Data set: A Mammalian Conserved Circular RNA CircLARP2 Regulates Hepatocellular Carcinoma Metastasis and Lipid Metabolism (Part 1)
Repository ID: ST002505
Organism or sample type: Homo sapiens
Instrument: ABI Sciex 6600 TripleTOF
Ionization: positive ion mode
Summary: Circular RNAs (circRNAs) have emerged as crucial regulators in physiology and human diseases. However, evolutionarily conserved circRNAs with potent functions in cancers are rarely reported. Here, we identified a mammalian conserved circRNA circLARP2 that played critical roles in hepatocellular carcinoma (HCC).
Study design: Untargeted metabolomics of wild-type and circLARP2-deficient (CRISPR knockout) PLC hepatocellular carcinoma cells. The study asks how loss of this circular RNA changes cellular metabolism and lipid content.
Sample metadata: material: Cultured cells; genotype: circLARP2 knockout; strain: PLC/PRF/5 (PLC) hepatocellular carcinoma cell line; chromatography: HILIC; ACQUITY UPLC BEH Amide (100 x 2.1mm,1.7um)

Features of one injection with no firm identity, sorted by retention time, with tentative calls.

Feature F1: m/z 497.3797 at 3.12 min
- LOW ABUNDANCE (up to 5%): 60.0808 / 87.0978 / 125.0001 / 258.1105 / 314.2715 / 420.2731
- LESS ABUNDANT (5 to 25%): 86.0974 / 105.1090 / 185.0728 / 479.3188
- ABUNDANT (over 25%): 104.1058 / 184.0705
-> Low-mass fragments fit 104.1058 C5H14NO+, 86.0974 C5H12N+. Commonly read as 104.1058 (choline), though other structures fit. No formula scored well. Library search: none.

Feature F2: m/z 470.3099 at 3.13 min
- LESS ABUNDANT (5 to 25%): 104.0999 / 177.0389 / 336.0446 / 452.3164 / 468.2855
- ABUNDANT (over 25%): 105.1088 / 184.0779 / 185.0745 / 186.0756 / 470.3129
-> Ion formula probably C22H47NO7P+. The selected precursor is its M+2 isotope peak.

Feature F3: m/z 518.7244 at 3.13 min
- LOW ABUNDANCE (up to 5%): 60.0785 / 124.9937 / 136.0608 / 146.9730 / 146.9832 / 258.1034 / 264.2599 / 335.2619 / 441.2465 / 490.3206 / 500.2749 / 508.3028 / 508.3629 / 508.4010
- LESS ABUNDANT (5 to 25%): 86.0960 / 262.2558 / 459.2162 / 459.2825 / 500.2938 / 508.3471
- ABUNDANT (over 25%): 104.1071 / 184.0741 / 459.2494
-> Low-mass fragments fit 104.1071 C5H14NO+, 86.0960 C5H12N+. Commonly read as 104.1071 (choline), though other structures fit. No formula scored well. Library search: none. The spectrum may be mixed.

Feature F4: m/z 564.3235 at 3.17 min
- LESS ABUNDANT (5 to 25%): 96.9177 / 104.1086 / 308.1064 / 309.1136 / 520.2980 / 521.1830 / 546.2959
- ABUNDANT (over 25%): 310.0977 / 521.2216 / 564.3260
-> Ion formula probably C25H52NNaO9P+. Another ion of the same compound would help confirm this. The spectrum may be mixed.

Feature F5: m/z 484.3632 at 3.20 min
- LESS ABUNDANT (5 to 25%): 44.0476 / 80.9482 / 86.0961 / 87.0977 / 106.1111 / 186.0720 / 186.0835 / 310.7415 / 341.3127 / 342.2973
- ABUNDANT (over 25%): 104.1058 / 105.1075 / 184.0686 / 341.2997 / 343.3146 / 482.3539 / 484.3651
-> Low-mass fragments fit 104.1058 C5H14NO+, 86.0961 C5H12N+. Commonly read as 104.1058 (choline), though other structures fit. No formula scored well. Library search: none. The spectrum may be mixed.

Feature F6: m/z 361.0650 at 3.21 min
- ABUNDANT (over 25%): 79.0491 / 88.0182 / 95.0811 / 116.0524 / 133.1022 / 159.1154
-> [M+K]+ of C12H22N2O4S2; a weak lead is CSCCC(NC(=O)C(CCSC)NC(C)=O)C(=O)O or something close to it. Likely class: Carboxylic acids and derivatives. Another ion of the same compound would help confirm this. Estimated probability 0.70.

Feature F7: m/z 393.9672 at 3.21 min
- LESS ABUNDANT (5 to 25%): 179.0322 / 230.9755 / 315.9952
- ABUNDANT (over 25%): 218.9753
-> Reads as inorganic or metal-containing ion. Estimated probability 0.65. The spectrum may be mixed.

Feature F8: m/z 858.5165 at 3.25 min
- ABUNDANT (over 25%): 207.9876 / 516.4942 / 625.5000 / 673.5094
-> Probably PS 40:6, C46H78NO10P, as [M+Na]+. Another ion of the same compound would help confirm this. Estimated probability 0.85. The spectrum may be mixed.

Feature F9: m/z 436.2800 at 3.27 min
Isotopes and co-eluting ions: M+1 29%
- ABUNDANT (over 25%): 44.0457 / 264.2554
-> Ion formula C21H43NO6P+; adduct and structure open. Another ion of the same compound would help confirm this.

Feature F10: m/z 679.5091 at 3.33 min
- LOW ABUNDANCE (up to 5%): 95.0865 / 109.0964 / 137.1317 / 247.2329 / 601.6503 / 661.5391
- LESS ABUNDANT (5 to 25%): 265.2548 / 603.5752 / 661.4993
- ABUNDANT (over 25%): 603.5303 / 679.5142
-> Losses from the precursor: H2O to 661.4993. Low-mass fragments fit 95.0865 C7H11+. No formula scored well. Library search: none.

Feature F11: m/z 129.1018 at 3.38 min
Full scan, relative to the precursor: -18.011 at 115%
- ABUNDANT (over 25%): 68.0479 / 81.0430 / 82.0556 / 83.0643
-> Ion formula probably C6H13N2O+. Some main peaks are unassigned, so the spectrum may be mixed.

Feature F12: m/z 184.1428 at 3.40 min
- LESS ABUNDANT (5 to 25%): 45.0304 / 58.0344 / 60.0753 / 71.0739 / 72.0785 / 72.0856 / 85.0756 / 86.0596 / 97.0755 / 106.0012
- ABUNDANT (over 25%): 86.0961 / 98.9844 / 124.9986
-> Low-mass fragments fit 86.0961 C5H12N+, 86.0596 C4H8NO+, 85.0756 C4H9N2+. Commonly read as 86.0961 (leucine or isoleucine immonium), though other structures fit. No formula scored well. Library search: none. The spectrum may be mixed.

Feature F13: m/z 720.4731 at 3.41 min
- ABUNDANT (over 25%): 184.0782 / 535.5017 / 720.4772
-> Ion formula probably C37H71NO10P+. This scan alone may not settle the call. Estimated probability 0.70. The spectrum may be mixed.

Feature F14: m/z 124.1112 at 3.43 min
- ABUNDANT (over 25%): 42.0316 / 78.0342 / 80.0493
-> Ion formula C8H14N+; adduct and structure open. This scan alone may not settle the call. Some main peaks are unassigned, so the spectrum may be mixed. The spectrum may be mixed.

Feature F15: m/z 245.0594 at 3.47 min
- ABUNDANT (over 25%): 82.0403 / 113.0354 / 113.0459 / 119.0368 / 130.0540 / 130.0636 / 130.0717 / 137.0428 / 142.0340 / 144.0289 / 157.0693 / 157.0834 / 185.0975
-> Ion formula probably C9H13N2O4S+. Another ion of the same compound would help confirm this. Estimated probability 0.90. The spectrum may be mixed.

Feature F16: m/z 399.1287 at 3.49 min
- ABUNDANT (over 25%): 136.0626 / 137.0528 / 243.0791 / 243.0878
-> [M+Na]+ of C17H20N4O6; best candidate, uncertain: Riboflavin, Cc1cc2nc3c(=O)[nH]c(=O)nc-3n(CC(O)C(O)C(O)CO)c2cc1C. Likely class: Pteridines and derivatives. Another ion of the same compound would help confirm this. Estimated probability 0.57.
